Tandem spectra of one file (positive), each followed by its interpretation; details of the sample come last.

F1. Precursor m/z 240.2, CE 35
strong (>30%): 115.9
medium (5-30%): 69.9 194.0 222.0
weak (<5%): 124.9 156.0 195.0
Best ion formula, uncertain: C13H22NO3+. This spectrum alone may not be enough to confirm it. Observed at 13.6 min.

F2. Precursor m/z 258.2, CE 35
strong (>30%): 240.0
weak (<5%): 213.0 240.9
Best ion formula, uncertain: C13H24NO4+. This spectrum alone may not be enough to confirm it. Observed at 13.5 min.

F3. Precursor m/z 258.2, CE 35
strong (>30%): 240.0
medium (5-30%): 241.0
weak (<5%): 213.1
Best ion formula, uncertain: C13H24NO4+. This spectrum alone may not be enough to confirm it. Observed at 13.6 min.

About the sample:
Source given for the study: Solanum lycopersicum
Acquired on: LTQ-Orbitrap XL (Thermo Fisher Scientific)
Sample metadata: organism: Solanum lycopersicum; dev stage: stage 3 fruit; isolate: KTP001; tissue: fruit
Dataset: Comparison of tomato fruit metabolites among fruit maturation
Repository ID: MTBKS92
